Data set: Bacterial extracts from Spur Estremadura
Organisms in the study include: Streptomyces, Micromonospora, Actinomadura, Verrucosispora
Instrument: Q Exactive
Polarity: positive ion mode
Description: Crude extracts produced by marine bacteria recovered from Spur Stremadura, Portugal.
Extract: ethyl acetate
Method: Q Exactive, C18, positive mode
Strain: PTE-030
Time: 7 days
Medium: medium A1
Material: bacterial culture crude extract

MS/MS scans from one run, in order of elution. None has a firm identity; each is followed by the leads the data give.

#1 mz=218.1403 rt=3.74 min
218.1397=21 precursor;200.1283=4;176.0905=5;172.1333=2;162.0774=75 C7H8N5+ (loss of C4H8);
159.0635=2;158.1171=3;158.0793=2;150.0774=100 C6H8N5+ (loss of C5H8);144.0656=3;
119.0687=3;101.0431=4;100.0397=5;86.0970=4 C5H12N+
Assignment: C11H16N5+; most likely C11H15N5 as [M+H]+. No structure assigned. A better scan would help confirm this.
Candidates for C11H15N5 [M+H]+, with the chance of each: 0.21 9-methyl-N-(3-methylbut-2-enyl)purin-6-amine, CC(C)=CCNc1ncnc2c1ncn2C; 0.09 N-methyl-N-(3-methylbut-2-enyl)-7H-purin-6-amine, CC(C)=CCN(C)c1ncnc2nc[nH]c12; 0.07 CC(C)=CCNc1ncnc2c1cnn2C; 0.06 7-methyl-N-(3-methylbut-2-enyl)purin-6-amine, CC(C)=CCNc1ncnc2ncn(C)c12; 0.57 something else

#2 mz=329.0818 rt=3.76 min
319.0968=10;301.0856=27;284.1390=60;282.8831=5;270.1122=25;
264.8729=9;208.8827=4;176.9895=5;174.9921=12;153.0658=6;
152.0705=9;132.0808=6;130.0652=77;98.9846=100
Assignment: Fragments with one fitting formula: 132.0808 C9H10N+, 130.0652 C9H8N+. Often a marker: 130.0652 (indole methylene); isomers are possible.

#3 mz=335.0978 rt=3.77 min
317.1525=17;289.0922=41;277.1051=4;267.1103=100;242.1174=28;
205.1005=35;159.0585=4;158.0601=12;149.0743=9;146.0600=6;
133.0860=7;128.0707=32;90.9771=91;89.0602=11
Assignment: Precursor loses CH2O2 to 289.0922. Fragments with one fitting formula: 133.0860 C6H13O3+, 128.0707 C6H10NO2+, 89.0602 C4H9O2+.

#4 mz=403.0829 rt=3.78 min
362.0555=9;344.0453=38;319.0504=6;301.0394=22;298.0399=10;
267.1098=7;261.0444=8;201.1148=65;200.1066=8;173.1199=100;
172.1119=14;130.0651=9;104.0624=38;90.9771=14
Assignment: Fragments with one fitting formula: 172.1119 C12H14N+, 130.0651 C9H8N+. Ranked ion formulas (unconfirmed): C14H20N4O6PS+ 0.22.

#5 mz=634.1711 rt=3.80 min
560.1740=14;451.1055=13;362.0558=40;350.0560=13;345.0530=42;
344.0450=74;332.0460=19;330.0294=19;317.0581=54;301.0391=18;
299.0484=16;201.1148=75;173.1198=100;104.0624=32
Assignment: No annotation.

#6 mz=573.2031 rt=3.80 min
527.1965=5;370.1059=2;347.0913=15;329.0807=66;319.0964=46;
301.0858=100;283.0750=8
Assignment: Ranked ion formulas (unconfirmed): C35H29N2O6+ 0.29.

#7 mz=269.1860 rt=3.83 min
224.1281=54 C12H18NO3+ (loss of C2H7N);207.1015=7;182.1175=16 C10H16NO2+ (loss of C4H9NO);165.0910=100 C10H13O2+;150.0913=3;
150.0676=5;133.0648=3
Assignment: C14H25N2O3+; most likely C14H21NO3 as [M+NH4]+. No structure assigned. Class: Phenols. A better scan would help confirm this.
Candidates for C14H21NO3 [M+NH4]+, with the chance of each: 0.11 CCCCC(=O)NCCc1ccc(O)c(OC)c1 (in silico); 0.89 something else

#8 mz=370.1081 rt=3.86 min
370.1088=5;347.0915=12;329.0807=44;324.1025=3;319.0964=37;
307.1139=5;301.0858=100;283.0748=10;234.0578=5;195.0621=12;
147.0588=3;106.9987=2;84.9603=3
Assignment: Ranked ion formulas (unconfirmed): C18H21NNaO4S+ 0.15; C15H20N3O6S+ 0.15.

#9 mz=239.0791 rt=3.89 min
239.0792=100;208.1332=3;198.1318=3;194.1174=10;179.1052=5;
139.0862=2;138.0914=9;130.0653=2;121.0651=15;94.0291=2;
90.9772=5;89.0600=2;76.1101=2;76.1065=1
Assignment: Ion formula C12H12N2NaO2+; adduct and structure open. Another ion of the same compound would help confirm this.

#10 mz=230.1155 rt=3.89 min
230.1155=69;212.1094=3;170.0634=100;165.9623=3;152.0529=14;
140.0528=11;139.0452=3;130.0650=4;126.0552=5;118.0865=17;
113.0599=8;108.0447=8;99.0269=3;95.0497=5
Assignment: Ion formula C12H17NNaO2+; adduct and structure open. Another ion of the same compound would help confirm this. Some main peaks are unassigned, so the spectrum may be mixed.

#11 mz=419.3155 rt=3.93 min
334.1148=2;312.1342=2;300.9668=2;267.1325=4;265.0939=3;
250.1076=4;249.1031=2;167.0336=5 C8H7O4+;149.0233=100 C8H5O3+;127.1478=2;
85.1017=34 C6H13+
Assignment: C26H43O4+; most likely C26H42O4 as [M+H]+. No structure assigned. Class: Benzene and substituted derivatives.
Candidates for C26H42O4 [M+H]+, with the chance of each: 0.30 Diisononyl phthalate, CC(C)CCCCCCOC(=O)c1ccccc1C(=O)OCCCCCCC(C)C; 0.06 Bis(3,5,5-trimethylhexyl) phthalate, CC(CCOC(=O)c1ccccc1C(=O)OCCC(C)CC(C)(C)C)CC(C)(C)C; 0.05 Dinonyl phthalate, CCCCCCCCCOC(=O)c1ccccc1C(=O)OCCCCCCCCC; 0.59 something else

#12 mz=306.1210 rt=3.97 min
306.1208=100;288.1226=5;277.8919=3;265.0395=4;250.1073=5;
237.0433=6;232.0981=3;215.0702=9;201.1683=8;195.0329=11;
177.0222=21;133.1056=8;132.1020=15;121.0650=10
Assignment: Ion formula C16H17N3NaO2+; adduct and structure open. Another ion of the same compound would help confirm this.

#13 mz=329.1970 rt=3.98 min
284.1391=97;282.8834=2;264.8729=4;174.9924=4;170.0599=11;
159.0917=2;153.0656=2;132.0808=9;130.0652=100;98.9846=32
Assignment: Precursor loses C2H7N to 284.1391. Fragments with one fitting formula: 132.0808 C9H10N+, 130.0652 C9H8N+. Often a marker: 130.0652 (indole methylene); isomers are possible.

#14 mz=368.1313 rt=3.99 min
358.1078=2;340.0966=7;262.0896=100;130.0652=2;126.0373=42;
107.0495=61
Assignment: Ranked ion formulas (unconfirmed): C21H22NO3S+ 0.89. Top candidate: [M+H]+ of C21H21NO3S. If C21H22NO3S+: fragments: 262.0896 C14H16NO2S+, 126.0373 C6H8NS+, 107.0495 C7H7O+.

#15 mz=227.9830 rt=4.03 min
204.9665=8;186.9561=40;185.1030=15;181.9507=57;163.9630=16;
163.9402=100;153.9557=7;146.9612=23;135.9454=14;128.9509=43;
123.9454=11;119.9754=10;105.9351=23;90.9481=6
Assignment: Reads as inorganic or metal-containing ion.

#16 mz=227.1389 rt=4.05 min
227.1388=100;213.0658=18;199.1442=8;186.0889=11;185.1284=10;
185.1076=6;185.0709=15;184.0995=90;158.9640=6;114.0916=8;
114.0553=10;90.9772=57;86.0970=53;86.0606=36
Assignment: Ion formula C11H19N2O3+; adduct and structure open.

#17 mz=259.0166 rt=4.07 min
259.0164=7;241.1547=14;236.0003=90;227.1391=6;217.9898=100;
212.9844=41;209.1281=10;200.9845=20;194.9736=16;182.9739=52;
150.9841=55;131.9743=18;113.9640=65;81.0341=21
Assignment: Reads as inorganic or metal-containing ion.

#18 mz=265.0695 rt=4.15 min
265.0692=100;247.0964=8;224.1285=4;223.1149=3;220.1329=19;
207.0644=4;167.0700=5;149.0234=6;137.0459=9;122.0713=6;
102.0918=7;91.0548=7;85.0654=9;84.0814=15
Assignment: Ion formula C12H10N4NaO2+; adduct and structure open. Another ion of the same compound would help confirm this.

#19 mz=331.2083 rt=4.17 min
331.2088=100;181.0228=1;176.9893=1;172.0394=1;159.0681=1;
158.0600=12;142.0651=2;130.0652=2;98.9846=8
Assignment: Best ion formula, uncertain: C15H32NaO6+. Another ion of the same compound would help confirm this.

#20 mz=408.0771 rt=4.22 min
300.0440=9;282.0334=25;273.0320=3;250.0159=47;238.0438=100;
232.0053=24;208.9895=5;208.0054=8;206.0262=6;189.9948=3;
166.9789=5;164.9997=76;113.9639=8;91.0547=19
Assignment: Reads as iron adduct ion (FeC14H26NO7S+).

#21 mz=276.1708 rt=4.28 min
231.1126=52 C13H15N2O2+ (loss of C2H7N);213.1021=7 C13H13N2O+ (loss of C2H9NO);185.1073=4 C12H13N2+ (loss of C3H9NO2);175.0865=43 C10H11N2O+;158.0599=12 C10H8NO+;
157.0760=11 C10H9N2+;130.0651=9 C9H8N+;118.0653=13 C8H8N+;114.0552=100 C5H8NO2+;86.0606=26 C4H8NO+
Assignment: Best ion formula, uncertain: C15H22N3O2+.

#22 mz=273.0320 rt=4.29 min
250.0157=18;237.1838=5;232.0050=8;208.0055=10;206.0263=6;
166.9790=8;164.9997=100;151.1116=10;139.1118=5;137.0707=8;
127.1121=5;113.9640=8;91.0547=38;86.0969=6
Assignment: Reads as iron adduct ion (FeC12H13N2O2+).

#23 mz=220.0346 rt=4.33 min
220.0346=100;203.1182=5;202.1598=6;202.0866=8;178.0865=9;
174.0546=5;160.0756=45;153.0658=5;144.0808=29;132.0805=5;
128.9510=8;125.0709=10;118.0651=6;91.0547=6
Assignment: Reads as inorganic or metal-containing ion. A better scan would help confirm this.

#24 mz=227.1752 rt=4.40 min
227.1748=60 precursor;199.1804=18 C11H23N2O+ (loss of CO);199.1438=3;185.1285=4 C9H17N2O2+ (loss of C3H6);184.0993=3;
182.1539=25 C11H20NO+ (loss of CH3NO);181.1341=2;154.1589=22 C10H20N+ (loss of C2H3NO2);114.0915=12 C6H12NO+;114.0552=4 C5H8NO2+;
98.0968=3;90.9771=22;86.0970=100 C5H12N+;86.0606=12 C4H8NO+
Assignment: C12H23N2O2+; most likely C12H22N2O2 as [M+H]+. No structure assigned. Class: Carboxylic acids and derivatives.
Candidates for C12H22N2O2 [M+H]+, with the chance of each: 0.44 Cyclo(L-leucyl-leucyl), CC(C)CC1NC(=O)C(CC(C)C)NC1=O; 0.10 Cyclo-(Leu-Ile), CCC(C)C1N=C(O)C(CC(C)C)N=C1O; 0.06 cyclo(L-isoleucyl-isoleucyl), CCC(C)C1NC(=O)C(C(C)CC)NC1=O; 0.40 something else

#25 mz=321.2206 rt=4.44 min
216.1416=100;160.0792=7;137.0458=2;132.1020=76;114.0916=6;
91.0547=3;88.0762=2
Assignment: Fragments with one fitting formula: 132.1020 C6H14NO2+, 114.0916 C6H12NO+. Ranked ion formulas (unconfirmed): C15H33N2O3S+ 0.08.

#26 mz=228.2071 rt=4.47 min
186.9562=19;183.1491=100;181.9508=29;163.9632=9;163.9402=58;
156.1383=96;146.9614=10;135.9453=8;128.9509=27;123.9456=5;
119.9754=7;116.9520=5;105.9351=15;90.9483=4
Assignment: Reads as inorganic or metal-containing ion. A better scan would help confirm this.

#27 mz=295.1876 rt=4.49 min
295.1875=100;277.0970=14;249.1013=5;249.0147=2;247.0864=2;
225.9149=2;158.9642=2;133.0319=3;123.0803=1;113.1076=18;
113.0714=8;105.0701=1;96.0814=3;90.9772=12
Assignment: Ion formula C15H28NaO4+; adduct and structure open. Another ion of the same compound would help confirm this.

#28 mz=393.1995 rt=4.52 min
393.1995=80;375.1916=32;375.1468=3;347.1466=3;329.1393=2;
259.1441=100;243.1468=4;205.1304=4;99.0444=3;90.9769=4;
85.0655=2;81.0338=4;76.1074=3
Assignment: Unknown.

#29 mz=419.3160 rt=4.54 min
401.2291=3;354.9180=5;314.0712=18;286.0772=7;257.1041=7;
212.9600=3;167.0345=4 C8H7O4+;149.0233=100 C8H5O3+;137.0460=3;130.0654=3;
127.1490=3;91.0547=5 C7H7+;90.9772=11;85.1017=41 C6H13+
Assignment: Ion formula C26H43O4+; adduct and structure open. A better scan would help confirm this.
